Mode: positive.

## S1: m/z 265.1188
247.132 : 75%
205.122 : 55%
161.096 : 52% [C11H13O+]
149.096 : 58% [C10H13O+]
147.080 : 59% [C10H11O+]
135.080 : 65% [C9H11O+]
123.080 : 63% [C8H11O+]
121.065 : 71% [C8H9O+ from *C(=O)Cc1ccccc1]
119.086 : 63% [C9H11+]
109.101 : 61% [C8H13+]
109.065 : 75% [C7H9O+]
107.086 : 76% [C8H11+]
105.070 : 48% [C8H9+]
99.045 : 92% [C5H7O2+]
95.086 : 67% [C7H11+]
95.050 : 88% [C6H7O+]
93.070 : 100% [C7H9+ from *Cc1ccccc1]
91.055 : 68% [C7H7+ benzyl/tropylium]
85.065 : 58% [C5H9O+]
81.070 : 67% [C6H9+]
71.050 : 52% [C4H7O+]
67.055 : 63% [C5H7+]
Likely Phenylacetylglutamine, NC(=O)CCC(NC(=O)Cc1ccccc1)C(=O)O (C13H16N2O4, [M+H]+). Likely class: Carboxylic acids and derivatives. This scan alone may not settle the call. Retention 4.8 min.
Structure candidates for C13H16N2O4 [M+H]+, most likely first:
73% Phenylacetylglutamine, NC(=O)CCC(NC(=O)Cc1ccccc1)C(=O)O
3% NC(=O)CCC(NC(=O)C=CC1=CCC=C1)C(=O)O (in silico)
24% not listed

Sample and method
Mass spectrometer: Q Exactive Plus
Run details: run type: blank
Study: Swabbing Project Massive Documents data
Tags: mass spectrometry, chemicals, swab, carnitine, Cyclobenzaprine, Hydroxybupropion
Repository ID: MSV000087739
